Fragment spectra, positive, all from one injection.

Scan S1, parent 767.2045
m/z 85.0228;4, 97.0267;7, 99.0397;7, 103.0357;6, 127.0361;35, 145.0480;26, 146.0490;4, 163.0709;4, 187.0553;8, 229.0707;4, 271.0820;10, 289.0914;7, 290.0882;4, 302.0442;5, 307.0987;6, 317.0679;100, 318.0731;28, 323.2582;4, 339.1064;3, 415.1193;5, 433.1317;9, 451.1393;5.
Likely formula C34H38O20 ([M+H]+, ion C34H39O20+). Observed at 3.3 min.
Peak formulas, by exact mass: 433.1317: C18H25O12+ | 317.0679: C9H17O12+ | 307.0987: C12H19O9+ | 289.0914: C12H17O8+ | 271.0820: C12H15O7+ | 229.0707: C10H13O6+ | 145.0480: C6H9O4+ | 97.0267: C5H5O2+
Structure candidates for C34H38O20 [M+H]+, most likely first: COc1cc(-c2oc3cc(O)cc(O)c3c(=O)c2OC2OC(COC(=O)CC(C)(O)CC(=O)O)C(O)C(O)C2OC2OC(C)C(=O)C(O)C2O)ccc1O (in silico): 0.11 | not listed: 0.89

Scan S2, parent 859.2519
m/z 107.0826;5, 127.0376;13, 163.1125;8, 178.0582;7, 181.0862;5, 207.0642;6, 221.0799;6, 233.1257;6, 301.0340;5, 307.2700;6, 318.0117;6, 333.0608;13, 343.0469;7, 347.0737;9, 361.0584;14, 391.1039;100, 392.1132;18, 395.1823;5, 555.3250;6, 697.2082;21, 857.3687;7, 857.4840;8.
Tentative composition C37H47O23+. Observed at 3.3 min.
Peak formulas, by exact mass: 697.2082: C35H37O15+ | 395.1823: C24H27O5+ | 361.0584: C10H17O14+ | 347.0737: C17H15O8+ | 333.0608: C16H13O8+ | 301.0340: C15H9O7+ | 221.0799: C12H13O4+ | 207.0642: C11H11O4+ | 181.0862: C10H13O3+ | 163.1125: C11H15O+ | 127.0376: C6H7O3+
Structure candidates for C37H46O23 [M+H]+, most likely first: COc1cc(-c2oc3c(OC)c(O)c(OC)c(OC)c3c(=O)c2OC2OC(COC(=O)CC(C)(O)CC(=O)OC3OC(CO)C(O)C(O)C3O)C(O)C(O)C2O)ccc1O: 0.13 | CC1OC(OCC2OC(Oc3c(-c4ccc(O)c(OC5OC(C(=O)O)C(O)C(O)C5O)c4)oc4cc(OCCO)cc(OCCO)c4c3=O)C(O)CC2O)C(O)C(O)C1O (in silico): 0.03 | not listed: 0.84

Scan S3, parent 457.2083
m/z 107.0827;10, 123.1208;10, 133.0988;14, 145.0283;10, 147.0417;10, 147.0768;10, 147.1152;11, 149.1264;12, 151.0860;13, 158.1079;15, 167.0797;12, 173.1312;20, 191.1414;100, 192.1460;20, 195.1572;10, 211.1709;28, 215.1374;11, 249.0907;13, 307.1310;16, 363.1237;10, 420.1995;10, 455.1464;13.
Tentative composition C22H33O10+. A better scan would help confirm this. Observed at 3.3 min.
Peak formulas, by exact mass: 363.1237: C15H23O10+ (loss of C7H10) | 307.1310: C20H19O3+ | 249.0907: C17H13O2+ | 191.1414: C13H19O+ | 173.1312: C13H17+ | 147.1152: C11H15+ | 145.0283: C9H5O2+

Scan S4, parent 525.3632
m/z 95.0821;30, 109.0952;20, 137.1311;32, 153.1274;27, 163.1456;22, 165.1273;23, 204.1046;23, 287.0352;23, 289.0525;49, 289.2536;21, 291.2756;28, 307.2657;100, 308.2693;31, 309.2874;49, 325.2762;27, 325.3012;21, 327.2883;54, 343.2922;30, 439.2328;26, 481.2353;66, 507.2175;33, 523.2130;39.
Tentative composition C26H53O10+. A better scan would help confirm this. Much of the strong signal is not assigned to this ion. Observed at 3.4 min.

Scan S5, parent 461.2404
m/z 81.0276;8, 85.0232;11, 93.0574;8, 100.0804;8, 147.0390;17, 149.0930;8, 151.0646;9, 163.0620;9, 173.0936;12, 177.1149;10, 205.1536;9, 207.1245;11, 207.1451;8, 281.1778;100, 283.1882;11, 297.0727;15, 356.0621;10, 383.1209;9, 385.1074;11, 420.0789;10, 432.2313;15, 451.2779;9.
Tentative composition C22H37O10+. A better scan would help confirm this. Much of the strong signal is not assigned to this ion. Observed at 3.4 min.

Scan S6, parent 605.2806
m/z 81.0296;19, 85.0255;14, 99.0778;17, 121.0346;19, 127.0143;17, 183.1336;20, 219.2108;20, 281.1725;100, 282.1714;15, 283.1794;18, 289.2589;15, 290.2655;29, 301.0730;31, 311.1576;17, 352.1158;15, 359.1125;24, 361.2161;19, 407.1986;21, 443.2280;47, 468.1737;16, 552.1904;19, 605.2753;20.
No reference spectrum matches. Formula: undetermined. Losses from the precursor: C6H10O5 to 443.2280, C12H20O10 to 281.1725. Observed at 3.4 min.

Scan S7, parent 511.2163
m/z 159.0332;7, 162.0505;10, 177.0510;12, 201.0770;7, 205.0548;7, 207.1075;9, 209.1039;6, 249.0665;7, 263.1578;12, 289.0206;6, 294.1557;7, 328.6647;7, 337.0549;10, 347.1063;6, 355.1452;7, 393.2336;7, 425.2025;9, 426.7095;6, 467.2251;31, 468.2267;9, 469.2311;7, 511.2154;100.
Tentative composition C23H36NaO11+. A better scan would help confirm this. Observed at 3.5 min.

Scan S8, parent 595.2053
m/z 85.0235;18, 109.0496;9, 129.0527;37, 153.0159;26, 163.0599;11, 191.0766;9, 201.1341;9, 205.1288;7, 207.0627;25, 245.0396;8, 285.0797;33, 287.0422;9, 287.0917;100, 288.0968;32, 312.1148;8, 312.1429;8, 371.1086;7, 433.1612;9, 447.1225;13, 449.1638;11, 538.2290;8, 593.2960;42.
Tentative composition C28H35O14+. Observed at 3.5 min.
Peak formulas, by exact mass: 449.1638: C19H29O12+ | 447.1225: C22H23O10+ | 433.1612: C26H25O6+ | 371.1086: C20H19O7+ | 287.0917: C16H15O5+ | 285.0797: C9H17O10+ | 207.0627: C11H11O4+ | 163.0599: C6H11O5+ | 129.0527: C6H9O3+ | 109.0496: C3H9O4+
Structure candidates for C28H34O14 [M+H]+, most likely first: isosakuranetin-7-O-neohesperidoside, COc1ccc(C2CC(=O)c3c(O)cc(OC4OC(CO)C(O)C(O)C4OC4OC(C)C(O)C(O)C4O)cc3O2)cc1: 0.10 | not listed: 0.90

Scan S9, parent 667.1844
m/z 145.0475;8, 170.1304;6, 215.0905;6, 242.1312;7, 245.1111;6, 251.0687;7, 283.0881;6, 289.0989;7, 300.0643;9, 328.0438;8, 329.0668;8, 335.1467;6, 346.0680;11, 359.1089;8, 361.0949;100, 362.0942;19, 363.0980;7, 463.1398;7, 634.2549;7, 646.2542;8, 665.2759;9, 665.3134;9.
Tentative composition C30H35O17+. Likely class: Flavonoids. Observed at 3.5 min.
Peak formulas, by exact mass: 463.1398: C19H27O13+ | 361.0949: C11H21O13+ | 359.1089: C19H19O7+ | 335.1467: C18H23O6+ | 329.0668: C17H13O7+ | 289.0989: C23H13+ | 251.0687: C16H11O3+ | 215.0905: C10H15O5+ | 145.0475: C6H9O4+

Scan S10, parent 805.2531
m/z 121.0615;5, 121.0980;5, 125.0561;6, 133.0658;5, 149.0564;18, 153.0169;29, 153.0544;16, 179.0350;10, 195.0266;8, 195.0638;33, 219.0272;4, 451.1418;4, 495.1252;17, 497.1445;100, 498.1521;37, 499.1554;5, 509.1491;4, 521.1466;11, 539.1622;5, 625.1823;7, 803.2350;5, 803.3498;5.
Tentative composition C38H45O19+. Observed at 3.5 min.
Peak formulas, by exact mass: 539.1622: C21H31O16+ | 509.1491: C20H29O15+ | 495.1252: C26H23O10+ | 219.0272: C11H7O5+ | 195.0638: C10H11O4+ | 195.0266: C9H7O5+ | 153.0544: C8H9O3+ | 153.0169: C7H5O4+ | 133.0658: C9H9O+

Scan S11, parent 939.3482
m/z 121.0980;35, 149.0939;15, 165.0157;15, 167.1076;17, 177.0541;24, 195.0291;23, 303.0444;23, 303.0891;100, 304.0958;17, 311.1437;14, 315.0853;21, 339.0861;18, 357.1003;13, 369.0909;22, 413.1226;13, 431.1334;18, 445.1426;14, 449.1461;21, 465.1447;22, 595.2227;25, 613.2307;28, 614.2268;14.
Likely formula C44H58O22 ([M+H]+, ion C44H59O22+). Observed at 3.5 min.
Peak formulas, by exact mass: 595.2227: C25H39O16+ | 445.1426: C30H21O4+ | 431.1334: C22H23O9+ | 413.1226: C22H21O8+ | 357.1003: C12H21O12+ | 339.0861: C19H15O6+ | 315.0853: C17H15O6+ | 311.1437: C23H19O+ | 303.0891: C9H19O11+ | 195.0291: C9H7O5+ | 177.0541: C10H9O3+ | 167.1076: C10H15O2+

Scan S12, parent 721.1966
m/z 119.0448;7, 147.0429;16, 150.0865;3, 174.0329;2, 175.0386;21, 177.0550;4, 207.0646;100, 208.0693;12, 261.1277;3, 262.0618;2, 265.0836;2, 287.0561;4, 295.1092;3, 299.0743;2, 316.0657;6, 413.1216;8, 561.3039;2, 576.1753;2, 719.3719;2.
Tentative composition C33H37O18+. Observed at 3.5 min.
Peak formulas, by exact mass: 413.1216: C22H21O8+ | 207.0646: C11H11O4+ | 177.0550: C10H9O3+ | 175.0386: C10H7O3+ | 147.0429: C9H7O2+

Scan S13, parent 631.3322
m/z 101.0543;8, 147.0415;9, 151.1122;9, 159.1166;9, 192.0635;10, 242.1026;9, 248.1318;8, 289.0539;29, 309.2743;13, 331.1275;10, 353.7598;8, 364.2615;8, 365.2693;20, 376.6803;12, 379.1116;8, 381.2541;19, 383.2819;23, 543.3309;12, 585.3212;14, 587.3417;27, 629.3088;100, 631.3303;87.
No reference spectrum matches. Formula: undetermined. Losses from the precursor: CO2 to 587.3417, CH2O2 to 585.3212. Low-mass fragments fit 159.1166 C12H15+, 151.1122 C10H15O+. Observed at 3.6 min.

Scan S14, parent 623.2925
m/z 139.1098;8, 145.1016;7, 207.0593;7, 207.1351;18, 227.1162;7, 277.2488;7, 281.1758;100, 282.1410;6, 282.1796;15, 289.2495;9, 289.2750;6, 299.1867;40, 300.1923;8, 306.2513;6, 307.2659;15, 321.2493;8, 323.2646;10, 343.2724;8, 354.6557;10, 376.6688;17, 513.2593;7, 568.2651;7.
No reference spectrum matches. Formula: undetermined. Losses from the precursor: C12H20O10 to 299.1867. Low-mass fragments fit 145.1016 C11H13+. Observed at 3.6 min.

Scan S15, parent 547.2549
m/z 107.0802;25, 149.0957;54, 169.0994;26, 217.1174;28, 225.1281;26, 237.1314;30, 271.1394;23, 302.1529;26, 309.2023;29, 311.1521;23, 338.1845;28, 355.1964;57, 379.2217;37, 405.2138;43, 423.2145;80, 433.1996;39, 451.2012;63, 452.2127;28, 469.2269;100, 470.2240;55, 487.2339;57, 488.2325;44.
Tentative composition C29H39O10+. A better scan would help confirm this. Observed at 3.7 min.
Peak formulas, by exact mass: 487.2339: C27H35O8+ (loss of C2H4O2) | 433.1996: C27H29O5+ | 423.2145: C26H31O5+ | 405.2138: C19H33O9+ | 379.2217: C25H31O3+ | 355.1964: C15H31O9+ | 309.2023: C18H29O4+ | 271.1394: C10H23O8+ | 237.1314: C10H21O6+ | 225.1281: C16H17O+ | 169.0994: C13H13+ | 149.0957: C10H13O+
Structure candidates for C29H38O10 [M+H]+, most likely first: Methyl nomilinate, COC(=O)CC(OC(C)=O)C1(C)C(C(C)(C)O)CC(=O)C2(C)C1CCC1(C)C(c3ccoc3)OC(=O)C3OC312: 0.04 | C=C1C2CCC3(C)C(C4=CC(O)OC4=O)OC(=O)CC13OC1CC(OC(C)=O)C(C)(C)C(CC(=O)OC)C12C: 0.03 | C=C1C2CCC3(C)C(C4=CC(=O)OC4O)OC(=O)CC13OC1CC(OC(C)=O)C(C)(C)C(CC(=O)OC)C12C: 0.03 | not listed: 0.90

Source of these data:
Sample origin: Citrus sinensis
Instrument: maXis 4G
Material: leaf
Extract: ethanol (100%)
Title: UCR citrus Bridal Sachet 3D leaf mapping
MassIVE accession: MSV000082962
